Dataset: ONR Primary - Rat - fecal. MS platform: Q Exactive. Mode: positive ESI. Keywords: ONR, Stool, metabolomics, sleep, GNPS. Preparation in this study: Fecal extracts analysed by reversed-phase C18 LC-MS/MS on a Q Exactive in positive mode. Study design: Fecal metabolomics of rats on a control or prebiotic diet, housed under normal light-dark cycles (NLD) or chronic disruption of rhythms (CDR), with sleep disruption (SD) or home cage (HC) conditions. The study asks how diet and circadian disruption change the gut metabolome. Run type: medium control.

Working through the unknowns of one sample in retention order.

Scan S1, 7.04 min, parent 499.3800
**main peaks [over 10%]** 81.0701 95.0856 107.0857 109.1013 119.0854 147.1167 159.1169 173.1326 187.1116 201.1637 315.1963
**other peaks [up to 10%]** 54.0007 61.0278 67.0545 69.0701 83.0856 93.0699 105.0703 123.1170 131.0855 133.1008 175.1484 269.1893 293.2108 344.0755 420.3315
Fragments with one fitting formula: 173.1326 C13H17+, 159.1169 C12H15+, 147.1167 C11H15+, 133.1008 C10H13+, 131.0855 C10H11+, 123.1170 C9H15+, 119.0854 C9H11+, 109.1013 C8H13+, 107.0857 C8H11+, 105.0703 C8H9+, 95.0856 C7H11+, 93.0699 C7H9+, 83.0856 C6H11+, 81.0701 C6H9+, 69.0701 C5H9+, 67.0545 C5H7+. Formula candidates: C29H55O4S+ (87% of fragment height).

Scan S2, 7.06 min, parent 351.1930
**main peaks [over 10%]** 249.1849 [C16H25O2+] 351.1928 [C21H28NaO3+ precursor]
**other peaks [up to 10%]** 55.0548 [C4H7+] 66.0678 67.0546 [C5H7+] 69.0701 [C5H9+] 71.0859 [C5H11+] 81.0700 [C6H9+] 83.0855 [C6H11+] 91.0540 [C7H7+] 93.0695 [C7H9+] 95.0854 [C7H11+] 99.0806 [C6H11O+] 105.0698 [C8H9+] 107.0851 [C8H11+] 109.1009 [C8H13+] 119.0850 [C9H11+] 121.1012 [C9H13+] 123.0811 [C8H11O+] 125.0971 133.1013 [C10H13+] 137.0955 [C9H13O+] 173.1315 [C13H17+] 277.2163
Best ion formula, uncertain: C21H28NaO3+. This ion alone may not settle the call.

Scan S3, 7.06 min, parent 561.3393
**main peaks [over 10%]** 95.0855 [C7H11+] 109.1012 [C8H13+] 317.2076 333.2034 [C18H30NaO4+] 561.3370 [C30H50NaO8+ precursor]
**other peaks [up to 10%]** 67.0545 [C5H7+] 69.0701 [C5H9+] 97.1013 [C7H13+] 107.0857 [C8H11+] 111.0804 [C7H11O+] 121.1017 [C9H13+] 135.1170 [C10H15+] 195.0992 [C9H16NaO3+] 229.1425 [C12H21O4+] 338.6575 372.0953 389.2320 [C23H33O5+]
Best ion formula, uncertain: C30H50NaO8+. This ion alone may not settle the call.

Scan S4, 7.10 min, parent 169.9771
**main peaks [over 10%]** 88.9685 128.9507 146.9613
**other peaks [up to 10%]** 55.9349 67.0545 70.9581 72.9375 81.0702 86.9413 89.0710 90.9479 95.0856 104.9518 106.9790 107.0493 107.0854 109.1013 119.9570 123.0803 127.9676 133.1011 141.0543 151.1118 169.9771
Likely inorganic or metal-containing ion.

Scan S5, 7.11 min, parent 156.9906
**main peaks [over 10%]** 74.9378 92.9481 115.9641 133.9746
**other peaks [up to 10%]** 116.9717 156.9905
Likely inorganic or metal-containing ion.

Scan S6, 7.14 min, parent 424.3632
**main peaks [over 10%]** 57.0704 [C4H9+] 67.0545 [C5H7+] 69.0701 [C5H9+] 71.0857 [C5H11+] 81.0702 [C6H9+] 85.1012 [C6H13+] 89.0598 95.0857 [C7H11+] 109.1012 [C8H13+] 133.0859 187.1119
**other peaks [up to 10%]** 55.0547 [C4H7+] 60.0150 69.0922 78.0304 83.0858 [C6H11+] 97.0649 [C6H9O+] 97.1011 [C7H13+] 99.0805 [C6H11O+] 107.0856 [C8H11+] 119.0856 [C9H11+] 121.1013 [C9H13+] 123.1178 143.0148 146.8575 175.9724 177.1120 239.1493 [C10H23O6+] 277.2167 407.3384 422.8581
[M+NH4]+ of C22H46O6; a weak lead is Laureth-5, CCCCCCCCCCCCOCCOCCOCCOCCOCCO or something close to it. Likely class: Organooxygen compounds. This scan alone may not settle the call.
Ranked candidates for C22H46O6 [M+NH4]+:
68% Laureth-5, CCCCCCCCCCCCOCCOCCOCCOCCOCCO
32% not listed

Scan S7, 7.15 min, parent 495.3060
**main peaks [over 10%]** 57.0703 [C4H9+] 67.0547 [C5H7+] 69.0702 [C5H9+] 81.0700 [C6H9+] 83.0857 [C6H11+] 95.0856 [C7H11+] 97.1014 [C7H13+] 107.0854 [C8H11+] 109.1012 [C8H13+] 133.1014 [C10H13+] 169.1223 [C10H17O2+] 495.3052 [C24H48O8P+ precursor]
**other peaks [up to 10%]** 55.0546 [C4H7+] 71.0859 [C5H11+] 79.0545 [C6H7+] 91.0544 [C7H7+] 93.0700 [C7H9+] 105.0697 [C8H9+] 119.0855 [C9H11+] 121.1010 [C9H13+] 123.1167 [C9H15+] 125.0963 [C8H13O+] 127.1121 [C8H15O+] 135.1166 [C10H15+] 147.1174 [C11H15+] 149.1315 [C11H17+] 151.1124 [C10H15O+] 161.1327 [C12H17+] 163.1478 [C12H19+] 165.1269 [C11H17O+] 182.8440 215.1280 [C11H19O4+] 279.2325 [C18H31O2+] 293.2107 337.1765 [C15H30O6P+] 452.3583
C24H48O8P+; most likely C24H47O8P as [M+H]+. No structure assigned. This scan alone may not settle the call.

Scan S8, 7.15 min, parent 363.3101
**main peaks [over 10%]** 57.0704 [C4H9+] 71.0859 [C5H11+] 85.1013 [C6H13+] 89.0597 133.0856 195.1225 [C8H19O5+] 321.2390 322.2426 323.1978
**other peaks [up to 10%]** 55.0545 67.0546 69.0703 81.0341 81.9063 107.0855 [C8H11+] 151.0957
Likely 3,6,9,12-Tetraoxatetracosan-1-ol, CCCCCCCCCCCCOCCOCCOCCOCCO or a close isomer (C20H42O5, [M+H]+). Likely class: Organooxygen compounds.
Ranked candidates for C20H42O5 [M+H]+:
86% 3,6,9,12-Tetraoxatetracosan-1-ol, CCCCCCCCCCCCOCCOCCOCCOCCO
14% not listed

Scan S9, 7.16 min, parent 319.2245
**main peaks [over 10%]** 57.0703 [C4H9+] 89.0596 255.2114 273.2201 319.2242 [C18H32NaO3+ precursor]
**other peaks [up to 10%]** 67.0544 [C5H7+] 69.0701 [C5H9+] 71.0857 [C5H11+] 81.0700 [C6H9+] 85.1010 [C6H13+] 93.0698 [C7H9+] 95.0853 [C7H11+] 105.0700 [C8H9+] 107.0853 [C8H11+] 109.1011 [C8H13+] 119.0851 [C9H11+] 121.1008 [C9H13+] 123.1166 [C9H15+] 125.0957 [C8H13O+] 133.1009 [C10H13+] 135.1166 [C10H15+] 147.1169 [C11H15+] 149.0958 [C10H13O+] 151.0965 151.1118 [C10H15O+] 163.1114 [C11H15O+] 171.1163 [C13H15+] 173.1332 [C13H17+] 217.1592 [C15H21O+] 245.2267 [C18H29+] 254.1978 272.2096 273.1846 274.2232 301.1787 301.2149
Best ion formula, uncertain: C18H32NaO3+. This ion alone may not settle the call.

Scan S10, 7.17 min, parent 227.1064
**main peaks [over 10%]** 90.9767 91.0541 [C7H7+] 97.1012 107.0856 [C8H11+] 117.0697 [C9H9+] 121.0649 [C8H9O+] 125.0962 143.0857 [C11H11+] 149.0599 [C9H9O2+] 171.0804 [C12H11O+] 189.1122 227.1065 [C15H15O2+ precursor]
**other peaks [up to 10%]** 55.0547 [C4H7+] 67.0546 [C5H7+] 69.0702 [C5H9+] 79.0543 [C6H7+] 81.0703 [C6H9+] 83.0856 85.0287 [C4H5O2+] 93.0700 [C7H9+] 103.0543 [C8H7+] 105.0701 [C8H9+] 109.1010 114.9618 129.0698 [C10H9+] 131.0857 [C10H11+] 135.0438 [C8H7O2+] 135.0799 [C9H11O+] 135.1172 157.1012 [C12H13+] 161.9685 163.9408 167.0859 [C13H11+] 171.1018 171.1172 [C13H15+] 194.0727 [C14H10O+•]
C15H15O2+; most likely C15H14O2 as [M+H]+. No structure assigned.
Ranked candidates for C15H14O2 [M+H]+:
47% Pinosylvin methyl ether, COc1cc(O)cc(C=Cc2ccccc2)c1
4% 2-methyl-2-phenyl-3H-1-benzofuran-5-ol, CC1(c2ccccc2)Cc2cc(O)ccc2O1
4% 4-[(1S)-1-phenylprop-2-enyl]benzene-1,3-diol, C=CC(c1ccccc1)c1ccc(O)cc1O
45% not listed

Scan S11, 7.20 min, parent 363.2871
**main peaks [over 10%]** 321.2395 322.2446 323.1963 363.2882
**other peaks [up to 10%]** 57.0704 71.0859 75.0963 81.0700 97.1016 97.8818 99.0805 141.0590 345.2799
Best ion formula, uncertain: C21H40NaO3+. This ion alone may not settle the call.

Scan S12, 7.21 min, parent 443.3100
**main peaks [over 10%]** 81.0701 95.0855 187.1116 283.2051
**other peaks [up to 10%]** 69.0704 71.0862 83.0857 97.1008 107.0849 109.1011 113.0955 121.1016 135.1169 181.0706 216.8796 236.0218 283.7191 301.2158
Fragments with one fitting formula: 135.1169 C10H15+, 121.1016 C9H13+, 109.1011 C8H13+, 97.1008 C7H13+, 95.0855 C7H11+, 83.0857 C6H11+, 81.0701 C6H9+. Formula candidates: C23H43N2O6+ (80% of fragment height).

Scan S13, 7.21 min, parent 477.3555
**main peaks [over 10%]** 67.0545 [C5H7+] 81.0701 [C6H9+] 95.0857 [C7H11+] 121.1011 [C9H13+] 477.3557 [C29H49O5+ precursor]
**other peaks [up to 10%]** 55.0546 [C4H7+] 66.0714 79.0544 [C6H7+] 83.0858 [C6H11+] 84.0800 93.0699 [C7H9+] 105.0697 [C8H9+] 107.0854 [C8H11+] 109.1011 [C8H13+] 113.0931 119.0857 [C9H11+] 135.1166 [C10H15+] 293.2102 [C18H29O3+] 425.4763
Best ion formula, uncertain: C29H49O5+. This scan alone may not settle the call.

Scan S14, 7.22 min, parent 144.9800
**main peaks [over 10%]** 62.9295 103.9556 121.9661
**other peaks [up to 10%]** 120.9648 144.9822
Likely inorganic or metal-containing ion. This scan alone may not settle the call.

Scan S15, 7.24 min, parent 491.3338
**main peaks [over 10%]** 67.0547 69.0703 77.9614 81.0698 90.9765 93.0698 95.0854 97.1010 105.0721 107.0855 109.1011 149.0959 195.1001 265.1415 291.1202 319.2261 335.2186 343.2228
Fragments with one fitting formula: 149.0959 C10H13O+, 109.1011 C8H13+, 107.0855 C8H11+, 97.1010 C7H13+, 95.0854 C7H11+, 93.0698 C7H9+, 81.0698 C6H9+, 69.0703 C5H9+, 67.0547 C5H7+.

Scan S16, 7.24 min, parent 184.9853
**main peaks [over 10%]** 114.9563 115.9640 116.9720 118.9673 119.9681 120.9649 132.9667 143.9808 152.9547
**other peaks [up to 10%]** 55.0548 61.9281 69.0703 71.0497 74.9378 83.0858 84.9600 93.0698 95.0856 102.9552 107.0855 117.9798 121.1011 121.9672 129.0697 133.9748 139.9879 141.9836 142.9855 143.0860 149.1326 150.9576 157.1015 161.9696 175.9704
Likely inorganic or metal-containing ion.
